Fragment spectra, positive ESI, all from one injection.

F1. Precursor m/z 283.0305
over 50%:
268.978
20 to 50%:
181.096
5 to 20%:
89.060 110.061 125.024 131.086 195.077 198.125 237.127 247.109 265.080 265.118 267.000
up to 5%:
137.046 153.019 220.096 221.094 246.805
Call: Likely inorganic or metal-containing ion. A better scan would help confirm this. (p = 0.78). Retention time: 1.3 min.

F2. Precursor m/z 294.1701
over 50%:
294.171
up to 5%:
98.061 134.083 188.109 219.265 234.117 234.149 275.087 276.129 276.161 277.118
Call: Tentative composition C16H24NO4+. Retention time: 1.2 min.

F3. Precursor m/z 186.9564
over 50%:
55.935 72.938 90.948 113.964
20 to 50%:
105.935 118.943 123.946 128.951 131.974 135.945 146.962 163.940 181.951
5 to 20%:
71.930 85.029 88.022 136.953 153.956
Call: Likely inorganic or metal-containing ion. (p = 0.80). Retention time: 1.3 min.

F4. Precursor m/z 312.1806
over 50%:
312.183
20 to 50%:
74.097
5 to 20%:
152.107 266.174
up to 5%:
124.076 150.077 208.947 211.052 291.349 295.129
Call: Tentative composition C16H26NO5+. (p = 0.73). Retention time: 1.2 min.
Peak formulas, by exact mass: 312.183 = precursor; 152.107 = C9H14NO+ (loss of C7H12O4); 150.077 = C5H12NO4+ (loss of C11H14O); 124.076 = C7H10NO+ (loss of C9H16O4); 74.097 = C4H12N+

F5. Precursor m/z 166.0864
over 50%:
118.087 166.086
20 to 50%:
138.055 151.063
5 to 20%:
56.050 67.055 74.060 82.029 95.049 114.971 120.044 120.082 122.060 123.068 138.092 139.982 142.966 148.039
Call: Composition C9H12NO2+; not identified further. (p = 1.00). Retention time: 1.3 min.
Peak formulas, by exact mass: 166.086 = precursor; 151.063 = C8H9NO2+•; 138.092 = C8H12NO+ (loss of CO); 138.055 = C7H8NO2+ (loss of C2H4); 123.068 = C7H9NO+•; 122.060 = C7H8NO+ (loss of C2H4O); 120.082 = C8H10N+ (loss of CH2O2); 120.044 = C7H6NO+ (loss of C2H6O); 95.049 = C6H7O+ (loss of C3H5NO); 82.029 = C4H4NO+ (loss of C5H8O); 74.060 = C3H8NO+ (loss of C6H4O); 67.055 = C5H7+ (loss of C4H5NO2); 56.050 = C3H6N+ (loss of C6H6O2)

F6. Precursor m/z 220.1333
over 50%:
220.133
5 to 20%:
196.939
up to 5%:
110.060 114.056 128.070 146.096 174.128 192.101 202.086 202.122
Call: Likely formula C13H17NO2 ([M+H]+, ion C13H18NO2+). (p = 0.86). Retention time: 1.2 min.
Peak formulas, by exact mass: 220.133 = precursor; 202.122 = C13H16NO+ (loss of H2O); 174.128 = C12H16N+ (loss of CH2O2); 128.070 = C6H10NO2+ (loss of C7H8); 114.056 = C5H8NO2+ (loss of C8H10); 110.060 = C6H8NO+ (loss of C7H10O)

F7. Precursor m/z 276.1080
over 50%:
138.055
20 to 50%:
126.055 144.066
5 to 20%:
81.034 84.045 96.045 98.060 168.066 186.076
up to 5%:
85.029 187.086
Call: [M+H-H2O]+ of C11H19NO8, probably N-Acetylmuramic Acid, CC(=O)NC1C(O)OC(CO)C(O)C1OC(C)C(=O)O. Class: Organooxygen compounds. (p = 0.77). Retention time: 1.2 min.
Ranked candidates: N-Acetylmuramic Acid, CC(=O)NC1C(O)OC(CO)C(O)C1OC(C)C(=O)O as [M+H-H2O]+: 77%; CC(O)=NC1C2OCC(O2)C(O)C1OC(C)C(=O)O as [M+H]+: 13%; not listed: 10%
Peak formulas, by exact mass: 186.076 = C8H12NO4+ (loss of C3H6O3); 168.066 = C8H10NO3+ (loss of C3H8O4); 144.066 = C6H10NO3+ (loss of C5H8O4); 138.055 = C7H8NO2+ (loss of C4H10O5); 126.055 = C6H8NO2+ (loss of C5H10O5); 98.060 = C5H8NO+ (loss of C6H10O6); 96.045 = C5H6NO+ (loss of C6H12O6); 84.045 = C4H6NO+ (loss of C7H12O6); 81.034 = C5H5O+ (loss of C6H13NO6)

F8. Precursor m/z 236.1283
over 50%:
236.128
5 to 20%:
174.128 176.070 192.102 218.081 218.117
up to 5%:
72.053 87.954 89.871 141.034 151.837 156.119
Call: Composition C13H18NO3+; not identified further. A better scan would help confirm this. Retention time: 1.1 min.

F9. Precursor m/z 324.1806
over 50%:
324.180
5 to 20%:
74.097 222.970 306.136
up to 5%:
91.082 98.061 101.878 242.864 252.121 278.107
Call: Likely formula C17H25NO5 ([M+H]+, ion C17H26NO5+). Retention time: 1.2 min.

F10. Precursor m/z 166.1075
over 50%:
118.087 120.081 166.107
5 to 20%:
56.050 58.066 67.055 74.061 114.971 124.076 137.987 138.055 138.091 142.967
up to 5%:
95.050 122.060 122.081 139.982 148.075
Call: Composition C6H16NO4+; not identified further. Retention time: 1.2 min.

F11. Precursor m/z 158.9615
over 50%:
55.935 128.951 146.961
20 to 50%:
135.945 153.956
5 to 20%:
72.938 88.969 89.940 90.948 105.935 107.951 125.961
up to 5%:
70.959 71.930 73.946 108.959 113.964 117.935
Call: Likely inorganic or metal-containing ion. (p = 0.80). Retention time: 1.3 min.

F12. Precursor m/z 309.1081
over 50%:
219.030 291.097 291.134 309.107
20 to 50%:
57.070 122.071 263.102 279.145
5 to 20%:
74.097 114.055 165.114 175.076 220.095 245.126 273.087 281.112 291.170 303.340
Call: Composition C14H17N2O6+; not identified further. A better scan would help confirm this. Retention time: 1.2 min.

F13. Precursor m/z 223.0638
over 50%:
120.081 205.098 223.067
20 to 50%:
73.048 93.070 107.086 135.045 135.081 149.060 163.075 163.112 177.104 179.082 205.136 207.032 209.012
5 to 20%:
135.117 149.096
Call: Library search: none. Formula: undetermined. By mass alone: 135.081 C9H11O+, 120.081 C8H10N+, 107.086 C8H11+, 93.070 C7H9+. Commonly read as 120.081 (phenylalanine immonium), though other structures fit. Retention time: 1.2 min.

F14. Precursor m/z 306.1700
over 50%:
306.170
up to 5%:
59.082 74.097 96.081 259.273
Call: Likely formula C17H23NO4 ([M+H]+, ion C17H24NO4+). (p = 0.83). Retention time: 1.2 min.
Peak formulas, by exact mass: 306.170 = precursor; 96.081 = C6H10N+; 74.097 = C4H12N+

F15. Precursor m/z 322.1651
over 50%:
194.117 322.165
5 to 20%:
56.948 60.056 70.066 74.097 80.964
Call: Tentative composition C17H24NO5+. (p = 0.83). Retention time: 1.1 min.
Peak formulas, by exact mass: 322.165 = precursor; 194.117 = C11H16NO2+ (loss of C6H8O3); 74.097 = C4H12N+; 70.066 = C4H8N+

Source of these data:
Source given for the study: environmental samples
Instrument: Q Exactive HF
Preparation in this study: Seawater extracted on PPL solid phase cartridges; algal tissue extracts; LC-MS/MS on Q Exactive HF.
Water position: Benthos
Material: seawater dissolved organic matter
Setting: kelp forest site 1
Extract: PPL solid phase extraction
Title: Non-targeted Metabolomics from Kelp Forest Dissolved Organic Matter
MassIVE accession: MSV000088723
